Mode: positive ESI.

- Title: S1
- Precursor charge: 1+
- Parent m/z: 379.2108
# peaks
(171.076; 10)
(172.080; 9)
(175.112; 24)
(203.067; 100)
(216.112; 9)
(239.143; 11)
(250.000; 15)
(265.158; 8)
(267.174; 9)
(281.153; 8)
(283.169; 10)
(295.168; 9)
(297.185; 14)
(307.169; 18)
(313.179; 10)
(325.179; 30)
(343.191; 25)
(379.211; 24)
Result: Ion formula C21H31O6+; adduct and structure open. Retention 562 s.

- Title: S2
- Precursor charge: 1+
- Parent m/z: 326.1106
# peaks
(60.081; 1) = C3H10N+
(85.028; 5) = C4H5O2+
(105.070; 1) = C8H9+
(107.049; 2) = C7H7O+
(119.085; 1) = C9H11+
(123.053; 8) = C4H8N2NaO+
(123.080; 2) = C8H11O+
(147.080; 5) = C10H11O+
(151.048; 4) = C5H8N2NaO2+
(152.032; 7) = C5H7NNaO3+
(165.054; 3) = C9H9O3+
(165.091; 3) = C10H13O2+
(169.058; 7) = C5H10N2NaO3+
(198.052; 6) = C10H9NNaO2+
(280.105; 1) = C14H15N3NaO2+ (CH2O2 lost)
(281.089; 7) = C14H14N2NaO3+ (CH3NO lost)
(309.084; 19) = C15H14N2NaO4+ (NH3 lost)
(326.111; 100) = precursor
Result: Likely indol-3-ylacetylglutamine, NC(=O)CCC(NC(=O)Cc1c[nH]c2ccccc12)C(=O)O (C15H17N3O4, [M+Na]+). Likely class: Carboxylic acids and derivatives. Estimated probability 0.71. Retention 564 s.
Candidates for C15H17N3O4 [M+Na]+, with the chance of each: indol-3-ylacetylglutamine, NC(=O)CCC(NC(=O)Cc1c[nH]c2ccccc12)C(=O)O, p=71%; NC(=O)CCC(NC(=O)Cc1cc2ccccc2[nH]1)C(=O)O, p=4%; something else, p=25%

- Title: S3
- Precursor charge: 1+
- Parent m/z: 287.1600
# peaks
(116.070; 24) = C5H10NO2+
(130.051; 11) = C5H8NO3+
(130.065; 73) = C9H8N+
(131.069; 6)
(144.102; 8) = C7H14NO2+
(158.060; 100) = C10H8NO+
(223.094; 17)
(270.073; 5)
Result: Ion C13H23N2O5+, likely [M+H]+ of C13H22N2O5; structure open. This scan alone may not settle the call. Estimated probability 0.87. Retention 566 s.

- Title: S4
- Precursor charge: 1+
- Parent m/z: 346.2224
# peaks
(60.081; 7) = C3H10N+
(85.028; 7) = C4H5O2+
(99.080; 7) = C6H11O+
(122.027; 15)
(125.096; 10) = C8H13O+
(143.106; 15) = C8H15O2+
(147.080; 4) = C10H11O+
(161.096; 11) = C11H13O+
(179.106; 6) = C11H15O2+
(185.117; 11) = C10H17O3+
(189.091; 14) = C12H13O2+
(197.091; 5)
(207.101; 14)
(225.111; 5)
(282.112; 22)
(287.148; 5) = C14H23O6+ (C3H9N lost)
(300.127; 4)
(346.221; 100) = precursor
Result: Best ion formula, uncertain: C17H32NO6+. This ion alone may not settle the call. Estimated probability 0.57. Retention 567 s.

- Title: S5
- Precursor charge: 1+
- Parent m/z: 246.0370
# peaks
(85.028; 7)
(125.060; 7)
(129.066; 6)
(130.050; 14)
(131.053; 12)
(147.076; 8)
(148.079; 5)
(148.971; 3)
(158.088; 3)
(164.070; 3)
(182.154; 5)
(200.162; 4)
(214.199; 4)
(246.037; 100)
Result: By mass alone: 129.066 C5H9N2O2+, 85.028 C4H5O2+. No formula scored well. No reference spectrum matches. Retention 572 s.

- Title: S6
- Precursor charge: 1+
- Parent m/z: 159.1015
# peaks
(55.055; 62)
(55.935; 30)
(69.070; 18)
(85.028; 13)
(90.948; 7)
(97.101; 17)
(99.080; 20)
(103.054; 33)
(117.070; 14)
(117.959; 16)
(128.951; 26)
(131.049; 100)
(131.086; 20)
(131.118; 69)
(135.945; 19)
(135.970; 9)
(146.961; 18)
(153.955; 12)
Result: Best ion formula, uncertain: C8H15O3+. Retention 576 s.

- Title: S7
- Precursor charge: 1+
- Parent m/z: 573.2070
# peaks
(190.086; 18) = C11H12NO2+
(351.170; 100) = C21H23N2O3+
(366.118; 5) = C17H20NO8+
(397.175; 100) = C22H25N2O5+
(509.192; 17) = C27H29N2O8+ (CH2O2 + H2O lost)
(527.202; 19) = C27H31N2O9+ (CH2O2 lost)
(555.198; 8) = C28H31N2O10+ (H2O lost)
(573.208; 12) = precursor
Result: [M+H]+ of C28H32N2O11; a weak lead is O=C(CN1C(=O)C(NC(CCc2ccccc2)C(=O)O)CCc2ccccc21)OC1OC(C(=O)O)C(O)C(O)C1O or something close to it. Likely class: Carboxylic acids and derivatives. Estimated probability 0.60. Retention 577 s.
Candidates for C28H32N2O11 [M+H]+, with the chance of each: O=C(CN1C(=O)C(NC(CCc2ccccc2)C(=O)O)CCc2ccccc21)OC1OC(C(=O)O)C(O)C(O)C1O, p=60%; O=C(O)CN1C(=O)C(NC(CCc2ccccc2)C(=O)OC2OC(C(=O)O)C(O)C(O)C2O)CCc2ccccc21 (in silico), p=4%; something else, p=36%

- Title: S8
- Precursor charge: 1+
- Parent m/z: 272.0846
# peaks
(119.060; 39) = C7H7N2+ (*c1nc2ccccc2[nH]1)
(122.060; 3) = C7H8NO+ (*Cc1[nH]ccc(=O)c1C)
(123.068; 3)
(140.071; 2)
(154.032; 44) = C7H8NOS+ (*SCc1[nH]ccc(=O)c1C)
(238.097; 3) = C14H12N3O+ (H2S lost)
(239.105; 19) = C14H13N3O+•
(272.085; 100) = precursor
Result: Likely Cc1c(CSc2nc3ccccc3[nH]2)[nH]ccc1=O (C14H13N3OS, [M+H]+). Likely class: Benzimidazoles. Estimated probability 0.72. Retention 578 s.
Candidates for C14H13N3OS [M+H]+, with the chance of each: Cc1c(CSc2nc3ccccc3[nH]2)[nH]ccc1=O, p=72%; something else, p=28%

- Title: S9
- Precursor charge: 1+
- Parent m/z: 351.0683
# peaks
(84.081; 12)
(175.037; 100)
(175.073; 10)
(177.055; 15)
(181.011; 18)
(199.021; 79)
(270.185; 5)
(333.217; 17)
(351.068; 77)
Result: Neutral losses: C6H8O6 to 175.037. By mass alone: 84.081 C5H10N+. No formula scored well. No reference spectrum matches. Retention 579 s.

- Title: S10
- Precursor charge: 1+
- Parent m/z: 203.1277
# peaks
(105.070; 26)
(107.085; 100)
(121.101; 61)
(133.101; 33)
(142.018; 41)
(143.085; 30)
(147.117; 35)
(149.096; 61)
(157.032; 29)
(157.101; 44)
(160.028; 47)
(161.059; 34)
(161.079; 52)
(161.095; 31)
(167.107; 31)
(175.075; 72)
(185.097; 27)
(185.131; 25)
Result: Ion formula C10H19O4+; adduct and structure open. Retention 582 s.

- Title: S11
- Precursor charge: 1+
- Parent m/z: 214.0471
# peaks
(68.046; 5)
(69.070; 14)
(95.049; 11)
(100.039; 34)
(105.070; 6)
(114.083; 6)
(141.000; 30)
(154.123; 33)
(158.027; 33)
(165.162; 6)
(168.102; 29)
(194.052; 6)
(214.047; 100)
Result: Ion formula C10H9NNaO3+; adduct and structure open. This ion alone may not settle the call. Retention 583 s.

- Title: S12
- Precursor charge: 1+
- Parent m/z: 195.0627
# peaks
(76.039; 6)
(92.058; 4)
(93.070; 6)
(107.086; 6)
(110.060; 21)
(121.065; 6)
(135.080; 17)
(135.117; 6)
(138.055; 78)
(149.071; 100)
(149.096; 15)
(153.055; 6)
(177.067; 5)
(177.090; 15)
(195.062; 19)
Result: Ion formula C8H12NaO4+; adduct and structure open. This ion alone may not settle the call. Some main peaks are unassigned, so the spectrum may be mixed. Retention 584 s.

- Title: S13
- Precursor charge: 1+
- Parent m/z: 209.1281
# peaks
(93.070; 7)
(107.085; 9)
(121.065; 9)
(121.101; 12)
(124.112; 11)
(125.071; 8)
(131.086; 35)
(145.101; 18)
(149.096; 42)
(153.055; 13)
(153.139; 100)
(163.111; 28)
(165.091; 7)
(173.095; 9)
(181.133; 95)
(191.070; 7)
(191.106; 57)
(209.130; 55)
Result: Neutral losses: CO to 181.133. By mass alone: 165.091 C10H13O2+, 163.111 C11H15O+, 153.139 C9H17N2+, 149.096 C10H13O+, 131.086 C10H11+, 125.071 C6H9N2O+, 124.112 C8H14N+, 121.101 C9H13+, 121.065 C8H9O+, 107.085 C8H11+, 93.070 C7H9+. No formula scored well. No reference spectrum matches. Retention 584 s.

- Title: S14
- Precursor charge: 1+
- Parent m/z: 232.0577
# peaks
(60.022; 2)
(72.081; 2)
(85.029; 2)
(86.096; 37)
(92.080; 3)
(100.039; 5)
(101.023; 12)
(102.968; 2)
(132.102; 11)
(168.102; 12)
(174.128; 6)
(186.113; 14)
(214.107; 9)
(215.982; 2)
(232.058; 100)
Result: Best ion formula, uncertain: C10H11NNaO4+. This ion alone may not settle the call. Retention 587 s.

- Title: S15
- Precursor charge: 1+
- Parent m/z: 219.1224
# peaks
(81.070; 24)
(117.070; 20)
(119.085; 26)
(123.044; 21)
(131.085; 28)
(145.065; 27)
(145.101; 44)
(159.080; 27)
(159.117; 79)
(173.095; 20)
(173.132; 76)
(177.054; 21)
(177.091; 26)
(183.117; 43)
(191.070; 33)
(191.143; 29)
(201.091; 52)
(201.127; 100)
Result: Best ion formula, uncertain: C10H19O5+. This ion alone may not settle the call. Retention 589 s.

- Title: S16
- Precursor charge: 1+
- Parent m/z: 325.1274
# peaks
(73.028; 7) = C3H5O2+
(85.028; 15) = C4H5O2+
(103.039; 5) = C4H7O3+
(113.023; 9) = C5H5O3+
(121.065; 8) = C8H9O+
(131.034; 11) = C5H7O4+
(141.018; 39) = C6H5O4+
(149.096; 100) = C10H13O+
(159.029; 8) = C6H7O5+
(173.095; 7) = C12H13O+
(182.081; 6)
(325.126; 12) = precursor
Result: Best ion formula, uncertain: C16H21O7+. Estimated probability 0.81. Retention 589 s.

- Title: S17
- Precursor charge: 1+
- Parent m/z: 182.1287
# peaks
(94.065; 1) = C6H8N+ (C3H8N2O lost)
(112.112; 1) = C7H14N+ (C2H2N2O lost)
(122.104; 1)
(124.051; 1) = C5H6N3O+ (C4H10 lost)
(126.066; 7) = C5H8N3O+ (C4H8 lost)
(136.076; 7) = C8H10NO+ (CH6N2 lost)
(139.074; 7) = C6H9N3O+•
(139.982; 1)
(140.082; 3) = C6H10N3O+ (C3H6 lost)
(154.134; 1) = C8H16N3+ (CO lost)
(164.070; 14)
(167.073; 9)
(180.037; 1)
(182.129; 100) = precursor
Result: Best ion formula, uncertain: C9H16N3O+. Estimated probability 0.79. Retention 591 s.

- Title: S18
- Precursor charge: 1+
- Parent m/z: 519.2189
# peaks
(181.011; 10) = C6H6NaO5+
(199.021; 100) = C6H8NaO6+
(343.187; 54) = C19H28NaO4+
(361.197; 8) = C19H30NaO5+
(519.220; 55) = precursor
Result: Ion C25H36NaO10+, likely [M+Na]+ of C25H36O10; structure open. Estimated probability 0.72. Retention 594 s.

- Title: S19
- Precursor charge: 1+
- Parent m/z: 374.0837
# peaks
(180.102; 23) = C10H14NO2+
(198.052; 100) = C10H9NNaO2+
(199.022; 7) = C6H8NaO6+
(310.144; 12)
(374.084; 10) = precursor
Result: Best ion formula, uncertain: C16H17NNaO8+. This ion alone may not settle the call. Estimated probability 0.71. Retention 601 s.

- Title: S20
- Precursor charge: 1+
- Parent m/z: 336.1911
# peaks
(86.096; 86) = C5H12N+
(120.081; 100) = C8H10N+
(184.073; 6)
(223.107; 56) = C11H15N2O3+
(233.164; 91) = C14H21N2O+
(261.159; 21) = C15H21N2O2+ (C2H5NO2 lost)
Result: [M+H]+ of C17H25N3O4; a weak lead is Leu-Phe-Gly, CC(C)CC(N)C(=O)NC(Cc1ccccc1)C(=O)NCC(=O)O or something close to it. Estimated probability 0.52. Retention 609 s.
Candidates for C17H25N3O4 [M+H]+, with the chance of each: Leu-Phe-Gly, CC(C)CC(N)C(=O)NC(Cc1ccccc1)C(=O)NCC(=O)O, p=21%; Ile-Phe-Gly, CCC(C)C(N)C(=O)NC(Cc1ccccc1)C(=O)NCC(=O)O, p=7%; something else, p=72%

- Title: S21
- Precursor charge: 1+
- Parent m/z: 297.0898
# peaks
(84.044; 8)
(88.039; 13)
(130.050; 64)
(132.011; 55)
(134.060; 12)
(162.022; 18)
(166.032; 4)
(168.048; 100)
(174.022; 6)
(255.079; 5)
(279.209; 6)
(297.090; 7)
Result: Neutral losses: C5H7NO3 to 168.048. Ranked ion formulas (unconfirmed): C13H17N2O4S+ (92% of fragment height). The first would be C13H16N2O4S as [M+H]+. Under C13H17N2O4S+: main product ions: 255.079 C11H15N2O3S+, 174.022 C6H8NO3S+, 168.048 C8H10NOS+, 166.032 C8H8NOS+, 162.022 C5H8NO3S+, 134.060 C8H8NO+, 132.011 C4H6NO2S+, 130.050 C5H8NO3+, 88.039 C3H6NO2+, 84.044 C4H6NO+. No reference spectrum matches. Retention 609 s.

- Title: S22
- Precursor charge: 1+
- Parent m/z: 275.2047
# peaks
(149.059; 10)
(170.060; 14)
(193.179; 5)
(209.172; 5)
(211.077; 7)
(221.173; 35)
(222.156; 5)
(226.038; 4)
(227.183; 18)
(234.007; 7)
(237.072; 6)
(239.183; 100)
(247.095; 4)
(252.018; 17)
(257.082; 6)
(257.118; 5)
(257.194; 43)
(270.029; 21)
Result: Neutral losses: H2O to 257.194, 2 H2O to 239.183, 3 H2O to 221.173. No formula scored well. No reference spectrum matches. Retention 613 s.

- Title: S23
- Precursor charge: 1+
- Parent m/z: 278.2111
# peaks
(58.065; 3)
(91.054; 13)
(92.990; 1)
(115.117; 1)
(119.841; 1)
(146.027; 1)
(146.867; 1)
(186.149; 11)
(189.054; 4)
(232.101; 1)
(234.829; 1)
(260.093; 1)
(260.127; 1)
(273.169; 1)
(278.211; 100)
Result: By mass alone: 91.054 C7H7+, 58.065 C3H8N+. No formula scored well. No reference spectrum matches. Retention 619 s.

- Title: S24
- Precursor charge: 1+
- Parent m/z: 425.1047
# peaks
(137.060; 16) = C8H9O2+
(181.010; 12) = C6H6NaO5+
(199.021; 88) = C6H8NaO6+
(203.107; 4) = C13H15O2+
(231.101; 6) = C14H15O3+
(249.073; 100) = C11H14NaO5+
(249.110; 72) = C12H18NaO4+
(249.145; 16)
(267.083; 13) = C11H16NaO6+
(425.099; 8)
Result: Ion C17H22NaO11+, likely [M+Na]+ of C17H22O11; structure open. Estimated probability 0.86. Retention 619 s.

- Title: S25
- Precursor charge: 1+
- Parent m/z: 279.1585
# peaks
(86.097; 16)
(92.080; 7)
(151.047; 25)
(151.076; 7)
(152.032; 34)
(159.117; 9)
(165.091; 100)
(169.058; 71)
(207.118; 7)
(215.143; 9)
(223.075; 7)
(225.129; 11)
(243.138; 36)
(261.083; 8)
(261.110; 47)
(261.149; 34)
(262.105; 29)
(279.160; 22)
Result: Neutral losses: H2O to 261.149, 2 H2O to 243.138. By mass alone: 151.076 C9H11O2+, 86.097 C5H12N+. No formula scored well. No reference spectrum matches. Retention 624 s.

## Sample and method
Source: Homo sapiens
This injection: treatment: smokers; material: urine; method: LC-MS/MS positive, data-dependent MS2 setting IE0
Study: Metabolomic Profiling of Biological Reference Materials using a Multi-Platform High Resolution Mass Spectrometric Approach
Keywords: Metabolomics, Biofluid
Accession: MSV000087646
